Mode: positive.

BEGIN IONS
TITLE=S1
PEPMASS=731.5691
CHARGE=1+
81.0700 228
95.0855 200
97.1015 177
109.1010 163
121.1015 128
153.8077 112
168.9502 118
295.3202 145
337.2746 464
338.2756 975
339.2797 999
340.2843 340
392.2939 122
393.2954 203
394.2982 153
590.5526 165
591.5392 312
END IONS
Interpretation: A weak lead: PE-Cer 38:2;O3, C40H79N2O7P, [M+H]+. RT 928 s. Collision energy 30.
Annotated peaks: 392.2939: C27H38NO+; 121.1015: C9H13+; 109.1010: C8H13+; 97.1015: C7H13+; 95.0855: C7H11+; 81.0700: C6H9+

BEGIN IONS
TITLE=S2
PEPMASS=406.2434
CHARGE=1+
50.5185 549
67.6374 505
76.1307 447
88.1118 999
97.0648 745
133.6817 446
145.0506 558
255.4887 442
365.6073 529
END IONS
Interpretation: Best ion formula, uncertain: C19H36NO8+. A better scan would help confirm this. Some main peaks are unassigned, so the spectrum may be mixed. RT 929 s. Collision energy 30.

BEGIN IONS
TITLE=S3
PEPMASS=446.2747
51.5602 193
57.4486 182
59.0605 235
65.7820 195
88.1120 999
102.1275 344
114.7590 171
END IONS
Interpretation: Best ion formula, uncertain: C22H40NO8+. A better scan would help confirm this. The spectrum may be mixed. RT 928 s. Collision energy 30.
Annotated peaks: 102.1275: C6H16N+; 88.1120: C5H14N+

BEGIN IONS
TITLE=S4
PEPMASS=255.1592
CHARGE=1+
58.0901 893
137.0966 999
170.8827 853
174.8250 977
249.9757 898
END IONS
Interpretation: Best ion formula, uncertain: C14H23O4+. A better scan would help confirm this. Some main peaks are unassigned, so the spectrum may be mixed. The spectrum may be mixed. RT 929 s. Collision energy 30.

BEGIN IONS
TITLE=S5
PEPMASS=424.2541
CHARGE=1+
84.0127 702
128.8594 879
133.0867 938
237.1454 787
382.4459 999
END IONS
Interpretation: Best ion formula, uncertain: C19H38NO9+. Another ion of the same compound would help confirm this. Some main peaks are unassigned, so the spectrum may be mixed. RT 927 s. Collision energy 30.

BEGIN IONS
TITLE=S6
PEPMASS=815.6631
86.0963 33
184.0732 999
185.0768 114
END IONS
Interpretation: A weak lead: PC O-38:3, C46H88NO7P, [M+NH4]+. The spectrum may be mixed. RT 930 s. Collision energy 30.
Annotated peaks: 184.0732: C5H15NO4P+

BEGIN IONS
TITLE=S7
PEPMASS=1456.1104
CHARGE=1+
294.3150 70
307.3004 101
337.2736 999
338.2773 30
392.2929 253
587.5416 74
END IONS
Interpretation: Likely the lipid PE O-36:3 (C41H78NO7P, [2M+H]+). Another ion of the same compound would help confirm this. RT 928 s. Collision energy 30.
Annotated peaks: 392.2929: C20H43NO4P+; 337.2736: C21H37O3+; 294.3150: C20H40N+

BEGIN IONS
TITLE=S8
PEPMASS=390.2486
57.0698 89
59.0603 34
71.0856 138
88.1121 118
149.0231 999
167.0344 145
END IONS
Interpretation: Best ion formula, uncertain: C19H36NO7+. Another ion of the same compound would help confirm this. RT 928 s. Collision energy 30.
Annotated peaks: 167.0344: C8H7O4+; 149.0231: C8H5O3+; 88.1121: C5H14N+; 71.0856: C5H11+; 57.0698: C4H9+

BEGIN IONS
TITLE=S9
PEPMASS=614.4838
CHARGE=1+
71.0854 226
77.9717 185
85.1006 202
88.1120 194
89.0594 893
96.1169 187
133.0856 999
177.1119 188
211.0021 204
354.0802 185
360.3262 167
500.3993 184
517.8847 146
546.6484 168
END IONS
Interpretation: C31H68NO10+; most likely C31H64O10 as [M+NH4]+. No structure assigned. Likely class: Organooxygen compounds. RT 928 s. Collision energy 30.
Annotated peaks: 177.1119: C8H17O4+; 133.0856: C6H13O3+; 89.0594: C4H9O2+; 85.1006: C6H13+; 71.0854: C5H11+
Structure candidates for C31H64O10 [M+NH4]+, most likely first: CCCCCCCCCCCCCOCCOCCOCCOCCOCCOCCOCCOCCOCCO (0.37); something else (0.63)

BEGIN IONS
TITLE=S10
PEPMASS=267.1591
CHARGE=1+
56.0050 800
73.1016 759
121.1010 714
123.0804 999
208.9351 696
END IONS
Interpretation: Best ion formula, uncertain: C15H23O4+. RT 930 s. Collision energy 30.
Annotated peaks: 123.0804: C8H11O+; 121.1010: C9H13+; 73.1016: C5H13+
Structure candidates for C15H22O4 [M+H]+, most likely first: CC(=O)C=CC12OC1(C)C(OC(C)=O)CCC2(C)C (0.10); something else (0.90)

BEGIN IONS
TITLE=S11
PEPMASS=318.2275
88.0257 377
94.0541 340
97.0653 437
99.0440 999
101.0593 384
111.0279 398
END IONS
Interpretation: Best ion formula, uncertain: C16H32NO5+. A better scan would help confirm this. The spectrum may be mixed. RT 927 s. Collision energy 30.
Annotated peaks: 111.0279: C2H7O5+; 101.0593: C5H9O2+; 99.0440: C5H7O2+; 97.0653: C6H9O+

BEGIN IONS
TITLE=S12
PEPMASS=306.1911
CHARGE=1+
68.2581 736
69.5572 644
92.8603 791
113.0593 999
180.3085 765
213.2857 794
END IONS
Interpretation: Composition C14H28NO6+; not identified further. Another ion of the same compound would help confirm this. Some main peaks are unassigned, so the spectrum may be mixed. RT 928 s. Collision energy 30.

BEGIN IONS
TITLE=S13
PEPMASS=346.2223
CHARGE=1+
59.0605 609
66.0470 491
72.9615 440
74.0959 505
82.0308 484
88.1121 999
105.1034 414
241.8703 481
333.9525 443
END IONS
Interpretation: Best ion formula, uncertain: C17H32NO6+. Some main peaks are unassigned, so the spectrum may be mixed. RT 929 s. Collision energy 30.

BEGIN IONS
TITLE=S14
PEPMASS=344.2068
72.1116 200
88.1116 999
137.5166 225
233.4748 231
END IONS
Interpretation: Best ion formula, uncertain: C17H30NO6+. Another ion of the same compound would help confirm this. RT 930 s. Collision energy 30.
Annotated peaks: 88.1116: C5H14N+

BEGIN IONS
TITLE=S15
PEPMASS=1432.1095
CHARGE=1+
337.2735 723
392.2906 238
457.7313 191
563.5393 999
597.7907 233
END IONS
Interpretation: Best ion formula, uncertain: C80H157N2O14P2+. Another ion of the same compound would help confirm this. Some main peaks are unassigned, so the spectrum may be mixed. RT 928 s. Collision energy 30.

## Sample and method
Organism: Caenorhabditis elegans
Instrument: Thermo Orbitrap ID-X Tribrid
This injection: medium: NGM plates with OP50, 51 mM NaCl; method: positive mode lipidomics, C18; material: whole worms (day 1 adults); time: day 1 adult; genotype: osm-8(dr170) mutant; sample source: C.Elegans tissue
Dataset: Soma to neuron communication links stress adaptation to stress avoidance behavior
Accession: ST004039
